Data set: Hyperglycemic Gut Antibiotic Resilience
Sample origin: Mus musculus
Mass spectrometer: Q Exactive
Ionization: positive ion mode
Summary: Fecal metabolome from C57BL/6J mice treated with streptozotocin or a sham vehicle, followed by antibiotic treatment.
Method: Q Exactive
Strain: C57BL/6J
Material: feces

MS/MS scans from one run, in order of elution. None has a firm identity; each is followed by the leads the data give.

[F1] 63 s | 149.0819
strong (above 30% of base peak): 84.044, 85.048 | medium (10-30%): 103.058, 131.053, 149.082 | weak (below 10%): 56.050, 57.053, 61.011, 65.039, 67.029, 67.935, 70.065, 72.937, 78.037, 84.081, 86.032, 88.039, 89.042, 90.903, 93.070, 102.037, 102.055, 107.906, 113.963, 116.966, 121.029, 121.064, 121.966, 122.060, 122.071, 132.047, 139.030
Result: Best ion formula, uncertain: C7H9N4+. This spectrum alone may not be enough to confirm it. Much of the strong signal is not assigned to this ion.

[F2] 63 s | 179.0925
strong (above 30% of base peak): 70.065 [C4H8N+ loss of C4H3N3O], 84.081 [C5H10N+ loss of C3HN3O], 86.096, 116.084 | medium (10-30%): 56.050 [C3H6N+ loss of C5H5N3O], 67.054 [C5H7+ loss of C3H4N4O], 69.070 [C5H9+ loss of C3H2N4O], 72.081, 82.065 [C5H8N+ loss of C3H3N3O], 84.044 [C4H6NO+ loss of C4H5N3], 85.084, 96.937, 110.071 [C5H8N3+ loss of C3H3NO], 114.066 [C4H8N3O+ loss of C4H3N], 123.055 [C6H7N2O+ loss of C2H4N2], 130.086, 133.076, 134.035 [C6H4N3O+ loss of C2H7N], 136.076, 155.975, 156.080, 163.086 | weak (below 10%): 70.028 [C3H4NO+ loss of C5H7N3], 76.021, 83.060 [C4H7N2+ loss of C4H4N2O], 91.054, 95.060 [C5H7N2+ loss of C3H4N2O], 98.060 [C5H8NO+ loss of C3H3N3], 98.071 [C4H8N3+ loss of C4H3NO], 112.087 [C5H10N3+ loss of C3HNO], 116.071, 129.102, 135.092, 151.086, 161.070, 179.093 [C8H11N4O+ precursor]
Result: Best ion formula, uncertain: C8H11N4O+. Another ion of the same compound would help confirm this. Estimated probability 0.89.

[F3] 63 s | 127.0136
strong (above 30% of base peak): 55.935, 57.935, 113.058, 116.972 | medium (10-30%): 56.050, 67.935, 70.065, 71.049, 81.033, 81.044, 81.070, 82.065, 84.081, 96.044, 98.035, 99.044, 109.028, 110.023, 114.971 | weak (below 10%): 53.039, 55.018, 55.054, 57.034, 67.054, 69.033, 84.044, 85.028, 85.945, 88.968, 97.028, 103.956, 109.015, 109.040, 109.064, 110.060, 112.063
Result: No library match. No formula scored well. Low-mass fragments fit 55.018 C3H3O+.

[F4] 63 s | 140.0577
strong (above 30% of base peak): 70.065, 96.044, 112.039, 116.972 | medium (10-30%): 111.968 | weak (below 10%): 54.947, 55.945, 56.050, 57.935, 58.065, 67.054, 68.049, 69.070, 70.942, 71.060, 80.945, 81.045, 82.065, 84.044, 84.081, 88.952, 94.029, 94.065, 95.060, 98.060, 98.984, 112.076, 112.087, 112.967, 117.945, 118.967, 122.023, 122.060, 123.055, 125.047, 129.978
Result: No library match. No formula scored well. Low-mass fragments fit 112.039 C5H6NO2+, 96.044 C5H6NO+, 70.065 C4H8N+.

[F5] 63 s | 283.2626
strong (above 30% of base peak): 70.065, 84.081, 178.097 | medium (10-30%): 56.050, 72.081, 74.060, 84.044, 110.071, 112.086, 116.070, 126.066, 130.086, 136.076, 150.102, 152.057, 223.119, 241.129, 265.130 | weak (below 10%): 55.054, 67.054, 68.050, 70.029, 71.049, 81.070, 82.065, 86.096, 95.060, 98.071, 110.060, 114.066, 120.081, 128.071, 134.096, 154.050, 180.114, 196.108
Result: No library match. No formula scored well. Low-mass fragments fit 82.065 C5H8N+, 81.070 C6H9+, 74.060 C3H8NO+, 72.081 C4H10N+, 71.049 C4H7O+, 70.065 C4H8N+, 70.029 C3H4NO+, 68.050 C4H6N+, 67.054 C5H7+, 56.050 C3H6N+, 55.054 C4H7+.

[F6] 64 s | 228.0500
strong (above 30% of base peak): 84.044 [C4H6NO+ loss of C5H4O5], 84.081, 114.066, 139.039 [C7H7O3+ loss of C2H3NO3], 154.049 [C7H8NO3+ loss of C2H2O3], 182.044 [C8H8NO4+ loss of CH2O2], 211.144, 228.050 [C9H10NO6+ precursor] | medium (10-30%): 70.065, 72.081, 74.023 [C2H4NO2+ loss of C7H6O4], 96.044 [C5H6NO+ loss of C4H4O5], 97.028 [C5H5O2+ loss of C4H5NO4], 99.092, 110.060 [C6H8NO+ loss of C3H2O5], 111.044 [C6H7O2+ loss of C3H3NO4], 115.069, 122.023 [C6H4NO2+ loss of C3H6O4], 127.039 [C6H7O3+ loss of C3H3NO3], 127.086, 136.039 [C7H6NO2+ loss of C2H4O4], 138.055 [C7H8NO2+ loss of C2H2O4], 156.065 [C7H10NO3+ loss of C2O3], 168.029 [C7H6NO4+ loss of C2H4O2], 183.149, 200.055 [C8H10NO5+ loss of CO] | weak (below 10%): 68.049 [C4H6N+ loss of C5H4O6], 82.065 [C5H8N+ loss of C4H2O6], 110.024 [C5H4NO2+ loss of C4H6O4], 112.039 [C5H6NO2+ loss of C4H4O4], 112.075 [C6H10NO+ loss of C3O5], 120.044 [C7H6NO+ loss of C2H4O5], 126.055 [C6H8NO2+ loss of C3H2O4], 138.127, 169.097, 186.039 [C7H8NO5+ loss of C2H2O]
Result: C9H10NO6+; most likely C9H9NO6 as [M+H]+. No structure assigned. Estimated probability 0.75.

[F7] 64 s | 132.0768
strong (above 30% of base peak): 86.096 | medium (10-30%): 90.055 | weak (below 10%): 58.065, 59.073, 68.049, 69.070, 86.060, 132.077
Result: The ion is C4H10N3O2+. Much of the strong signal is not assigned to this ion.

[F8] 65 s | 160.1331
strong (above 30% of base peak): 98.060 [C5H8NO+ loss of C3H10O], 114.128 [C7H16N+ loss of CH2O2], 142.086, 160.133 [C8H18NO2+ precursor] | medium (10-30%): 60.081 [C3H10N+ loss of C5H8O2], 70.065 [C4H8N+ loss of C4H10O2], 86.060 [C4H8NO+ loss of C4H10O], 101.060 [C5H9O2+ loss of C3H9N], 124.075 | weak (below 10%): 55.054 [C4H7+ loss of C4H11NO2], 56.050, 56.942, 57.034 [C3H5O+ loss of C5H13NO], 58.065, 59.049 [C3H7O+ loss of C5H11NO], 68.049, 69.033 [C4H5O+ loss of C4H13NO], 69.070, 72.081, 72.937, 83.049 [C5H7O+ loss of C3H11NO], 85.088, 90.948, 96.080 [C6H10N+ loss of C2H8O2], 97.969, 100.075, 112.075 [C6H10NO+ loss of C2H8O], 113.963, 114.055, 114.091, 131.974, 143.126
Result: The ion is C8H18NO2+. Estimated probability 1.00.

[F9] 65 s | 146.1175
strong (above 30% of base peak): 60.081 [C3H10N+ loss of C4H6O2], 72.081 [C4H10N+ loss of C3H6O2], 86.060 [C4H8NO+ loss of C3H8O], 87.044 [C4H7O2+ loss of C3H9N], 100.112 [C6H14N+ loss of CH2O2], 146.117 [C7H16NO2+ precursor] | medium (10-30%): 84.044 [C4H6NO+ loss of C3H10O], 100.075 [C5H10NO+ loss of C2H6O] | weak (below 10%): 55.054, 56.050, 58.065 [C3H8N+ loss of C4H8O2], 60.056, 69.033, 69.070, 72.044, 75.091, 82.065 [C5H8N+ loss of C2H8O2], 84.081 [C5H10N+ loss of C2H6O2], 85.088, 86.096, 87.100, 100.021, 104.070 [C4H10NO2+ loss of C3H6], 111.055, 112.076, 112.112, 118.065, 118.967, 128.049, 128.070, 128.081, 129.066, 129.102, 129.138, 130.050, 130.086
Result: The ion is C7H16NO2+. This scan alone may not settle the call. Estimated probability 0.98.

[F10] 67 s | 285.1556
strong (above 30% of base peak): 70.065 [C4H8N+], 180.113 [C9H14N3O+ loss of C3H7NO3], 285.155 [C12H21N4O4+ precursor] | medium (10-30%): 58.065 [C3H8N+], 84.081 [C5H10N+], 116.070 [C5H10NO2+ loss of C7H11N3O2], 128.081 [C5H10N3O+ loss of C7H11NO3], 243.144 [C10H19N4O3+ loss of C2H2O] | weak (below 10%): 71.049 [C4H7O+], 72.081 [C4H10N+], 74.023 [C2H4NO2+], 82.065, 83.060, 86.060, 87.044, 88.076, 96.080, 98.060 [C5H8NO+ loss of C7H13N3O3], 110.071 [C5H8N3+ loss of C7H13NO4], 112.076 [C6H10NO+ loss of C6H11N3O3], 114.066 [C4H8N3O+ loss of C8H13NO3], 114.091, 123.055 [C6H7N2O+ loss of C6H14N2O3], 130.086, 139.086, 142.086 [C7H12NO2+ loss of C5H9N3O2], 152.056, 152.118 [C8H14N3+ loss of C4H7NO4], 153.040, 158.080 [C7H12NO3+ loss of C5H9N3O], 166.097, 182.129 [C9H16N3O+ loss of C3H5NO3], 198.123 [C9H16N3O2+ loss of C3H5NO2], 225.135, 226.118, 267.145 [C12H19N4O3+ loss of H2O]
Result: C12H21N4O4+; most likely C12H20N4O4 as [M+H]+. No structure assigned. Likely class: Carboxylic acids and derivatives. Estimated probability 0.81.
Ranked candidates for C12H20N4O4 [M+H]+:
  CC(=O)NC(CCCN=C1NC(=O)C(C)N1C)C(=O)O (in silico) (0.13)
  not listed (0.87)

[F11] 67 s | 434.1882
strong (above 30% of base peak): 434.188 [C17H32N5O4S2+ precursor] | medium (10-30%): 72.081 [C4H10N+], 127.086 [C6H11N2O+], 169.097 [C8H13N2O2+], 201.069 | weak (below 10%): 58.065 [C3H8N+], 68.049 [C4H6N+], 70.065 [C4H8N+], 74.006 [C2H4NS+], 84.081 [C5H10N+], 86.060 [C4H8NO+], 98.096 [C6H12N+], 99.055 [C4H7N2O+], 107.993 [C2H6NS2+], 110.096 [C7H12N+], 112.039 [C5H6NO2+], 112.112 [C7H14N+], 129.139 [C7H17N2+], 141.102 [C7H13N2O+], 146.027 [C5H8NO2S+], 151.086 [C8H11N2O+], 159.058 [C6H11N2OS+], 173.074 [C7H13N2OS+], 183.112 [C9H15N2O2+], 193.046 [C6H13N2OS2+], 198.160 [C10H20N3O+], 235.056 [C8H15N2O2S2+ loss of C9H17N3O2], 240.170 [C12H22N3O2+ loss of C5H10N2O2S2], 257.196 [C12H25N4O2+ loss of C5H7NO2S2], 267.181 [C13H23N4O2+ loss of C4H9NO2S2], 272.142 [C12H22N3O2S+ loss of C5H10N2O2S], 306.130 [C12H24N3O2S2+ loss of C5H8N2O2], 323.156 [C12H27N4O2S2+ loss of C5H5NO2], 374.165, 392.177 [C15H30N5O3S2+ loss of C2H2O], 416.178 [C17H30N5O3S2+ loss of H2O]
Result: C17H32N5O4S2+; most likely C17H31N5O4S2 as [M+H]+. No structure assigned. Estimated probability 0.85.

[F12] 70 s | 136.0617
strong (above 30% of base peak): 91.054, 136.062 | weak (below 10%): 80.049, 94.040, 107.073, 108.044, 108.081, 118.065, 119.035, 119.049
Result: The ion is C5H6N5+.

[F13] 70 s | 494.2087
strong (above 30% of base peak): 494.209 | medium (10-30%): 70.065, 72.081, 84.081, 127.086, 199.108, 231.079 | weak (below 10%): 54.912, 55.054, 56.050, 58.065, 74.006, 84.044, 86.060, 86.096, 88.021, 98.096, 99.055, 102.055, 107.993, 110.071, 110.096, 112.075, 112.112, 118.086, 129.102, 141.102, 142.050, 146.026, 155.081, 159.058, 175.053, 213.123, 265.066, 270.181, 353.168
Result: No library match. No formula scored well. Low-mass fragments fit 142.050 C6H8NO3+, 127.086 C6H11N2O+, 118.086 C5H12NO2+, 112.112 C7H14N+, 110.096 C7H12N+, 110.071 C5H8N3+, 102.055 C4H8NO2+, 99.055 C4H7N2O+, 98.096 C6H12N+, 86.096 C5H12N+, 86.060 C4H8NO+, 84.081 C5H10N+, 84.044 C4H6NO+, 72.081 C4H10N+, 70.065 C4H8N+, 58.065 C3H8N+, 56.050 C3H6N+, 55.054 C4H7+.

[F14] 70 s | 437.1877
strong (above 30% of base peak): 72.081 [C4H10N+], 127.086 [C6H11N2O+], 169.097 [C8H13N2O2+], 437.187 [C16H29N4O10+ precursor] | medium (10-30%): 70.065 [C4H8N+], 84.081 [C5H10N+], 112.039 [C5H6NO2+], 112.112 [C7H14N+], 128.090, 170.100, 201.069 | weak (below 10%): 58.065 [C3H8N+], 71.068, 73.084, 74.006, 84.044 [C4H6NO+], 98.096 [C6H12N+], 99.055 [C4H7N2O+], 109.989, 110.096 [C7H12N+], 113.042, 113.115, 129.138 [C7H17N2+], 141.102 [C7H13N2O+], 151.086 [C8H11N2O+], 153.102 [C8H13N2O+], 159.058, 161.054, 183.113 [C9H15N2O2+], 202.071, 203.064, 240.170 [C12H22N3O2+ loss of C4H7NO8], 257.197 [C12H25N4O2+ loss of C4H4O8], 308.125 [C14H18N3O5+ loss of C2H11NO5], 325.151 [C14H21N4O5+ loss of C2H8O5], 418.174
Result: Best ion formula, uncertain: C16H29N4O10+. Another ion of the same compound would help confirm this. Estimated probability 0.54.

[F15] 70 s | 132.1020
strong (above 30% of base peak): 86.096 [C5H12N+ loss of CH2O2], 132.102 [C6H14NO2+ precursor] | medium (10-30%): 59.073, 90.055 [C3H8NO2+ loss of C3H6] | weak (below 10%): 55.054, 56.050, 57.034 [C3H5O+ loss of C3H9NO], 58.029, 58.065 [C3H8N+ loss of C3H6O2], 60.056, 68.049, 69.070 [C5H9+ loss of CH5NO2], 72.081 [C4H10N+ loss of C2H4O2], 72.937, 73.065, 84.044, 86.060 [C4H8NO+ loss of C2H6O], 90.091, 90.947, 113.963, 114.055
Result: Tentatively Leucine, CC(C)CC(N)C(=O)O or a related isomer (C6H13NO2, [M+H]+). Likely class: Carboxylic acids and derivatives. Estimated probability 0.52.
Ranked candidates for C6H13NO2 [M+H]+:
  Leucine, CC(C)CC(N)C(=O)O (0.52)
  Isoleucine, CCC(C)C(N)C(=O)O (0.09)
  not listed (0.39)

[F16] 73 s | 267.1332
strong (above 30% of base peak): 84.081 [C5H10N+ loss of C8H9NO4], 267.133 [C13H19N2O4+ precursor] | medium (10-30%): 96.044 [C5H6NO+ loss of C8H13NO3], 130.086 [C6H12NO2+ loss of C7H7NO2] | weak (below 10%): 56.050, 60.044 [C2H6NO+], 67.054 [C5H7+], 69.070, 70.065 [C4H8N+ loss of C9H11NO4], 72.044, 72.080 [C4H10N+ loss of C9H9NO4], 74.023, 81.045 [C4H5N2+ loss of C9H14O4], 85.064 [C5H9O+ loss of C8H10N2O3], 85.084, 86.096 [C5H12N+ loss of C8H7NO4], 98.060, 102.091, 113.059, 120.044, 120.080 [C8H10N+ loss of C5H9NO4], 122.071, 123.078, 124.086, 126.091 [C7H12NO+ loss of C6H7NO3], 136.061, 137.059, 137.107, 154.086 [C8H12NO2+ loss of C5H7NO2], 172.096, 179.118, 180.101, 209.138, 225.123, 249.122, 250.142
Result: C13H19N2O4+; most likely C13H18N2O4 as [M+H]+. No structure assigned. Estimated probability 0.70.
Ranked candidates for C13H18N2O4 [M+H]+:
  CC(=O)NC(CCCCn1ccc(=O)cc1)C(=O)O (in silico) (0.12)
  CC(=O)NC(CCCC[n+]1cccc(O)c1)C(=O)[O-] (in silico) (0.03)
  not listed (0.85)
